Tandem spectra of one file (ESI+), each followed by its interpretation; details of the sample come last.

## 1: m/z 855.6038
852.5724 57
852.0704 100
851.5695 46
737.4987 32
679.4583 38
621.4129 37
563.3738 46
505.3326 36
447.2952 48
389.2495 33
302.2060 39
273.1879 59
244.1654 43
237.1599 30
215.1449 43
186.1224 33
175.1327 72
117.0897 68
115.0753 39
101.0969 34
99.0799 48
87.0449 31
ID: Fragments with one fitting formula: 115.0753 C6H11O2+. Elutes at 512 s.

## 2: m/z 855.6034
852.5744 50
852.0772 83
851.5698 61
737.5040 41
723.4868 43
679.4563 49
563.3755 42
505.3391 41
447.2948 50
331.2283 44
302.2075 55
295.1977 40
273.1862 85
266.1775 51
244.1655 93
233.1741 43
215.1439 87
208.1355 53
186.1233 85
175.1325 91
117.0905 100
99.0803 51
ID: Fragments with one fitting formula: 117.0905 C6H13O2+, 99.0803 C6H11O+. Elutes at 513 s.

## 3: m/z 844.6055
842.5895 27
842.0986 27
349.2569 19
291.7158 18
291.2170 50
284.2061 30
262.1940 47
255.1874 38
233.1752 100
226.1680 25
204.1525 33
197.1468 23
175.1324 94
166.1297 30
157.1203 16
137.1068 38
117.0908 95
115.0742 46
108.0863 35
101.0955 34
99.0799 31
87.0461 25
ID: Fragments with one fitting formula: 137.1068 C8H13N2+, 117.0908 C6H13O2+. Elutes at 513 s.

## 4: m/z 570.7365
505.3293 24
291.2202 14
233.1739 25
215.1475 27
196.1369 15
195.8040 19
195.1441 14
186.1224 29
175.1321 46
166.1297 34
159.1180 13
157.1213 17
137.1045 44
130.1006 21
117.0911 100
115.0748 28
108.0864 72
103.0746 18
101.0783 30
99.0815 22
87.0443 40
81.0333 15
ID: Fragments with one fitting formula: 117.0911 C6H13O2+, 87.0443 C4H7O2+, 81.0333 C5H5O+. Elutes at 514 s.

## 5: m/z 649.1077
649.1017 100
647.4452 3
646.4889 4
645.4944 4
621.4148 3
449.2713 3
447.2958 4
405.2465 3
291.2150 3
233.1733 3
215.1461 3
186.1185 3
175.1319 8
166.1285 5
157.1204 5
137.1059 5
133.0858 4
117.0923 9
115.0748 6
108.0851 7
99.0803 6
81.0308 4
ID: Fragments with one fitting formula: 133.0858 C6H13O3+, 99.0803 C6H11O+. Often a marker: 133.0858 (polyethylene glycol unit); isomers are possible. Elutes at 513 s.

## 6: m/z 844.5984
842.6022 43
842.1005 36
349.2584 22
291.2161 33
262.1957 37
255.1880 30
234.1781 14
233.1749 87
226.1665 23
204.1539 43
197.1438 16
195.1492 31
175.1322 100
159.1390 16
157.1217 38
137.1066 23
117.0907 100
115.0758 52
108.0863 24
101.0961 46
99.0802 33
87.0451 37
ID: Fragments with one fitting formula: 157.1217 C9H17O2+, 137.1066 C8H13N2+, 117.0907 C6H13O2+, 115.0758 C6H11O2+, 101.0961 C6H13O+, 99.0802 C6H11O+. Elutes at 514 s.

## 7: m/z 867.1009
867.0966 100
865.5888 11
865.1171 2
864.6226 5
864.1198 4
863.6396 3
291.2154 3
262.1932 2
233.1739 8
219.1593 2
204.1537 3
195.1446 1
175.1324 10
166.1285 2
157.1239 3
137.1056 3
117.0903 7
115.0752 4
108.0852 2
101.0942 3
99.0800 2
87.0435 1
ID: Fragments with one fitting formula: 115.0752 C6H11O2+, 99.0800 C6H11O+, 87.0435 C4H7O2+. Elutes at 511 s.

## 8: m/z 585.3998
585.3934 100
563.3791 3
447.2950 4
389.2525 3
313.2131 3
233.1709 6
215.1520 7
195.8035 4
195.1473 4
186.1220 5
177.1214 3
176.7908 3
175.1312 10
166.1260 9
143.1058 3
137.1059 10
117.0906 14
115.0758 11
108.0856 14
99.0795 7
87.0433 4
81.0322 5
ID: Fragments with one fitting formula: 117.0906 C6H13O2+, 115.0758 C6H11O2+, 87.0433 C4H7O2+. Elutes at 512 s.
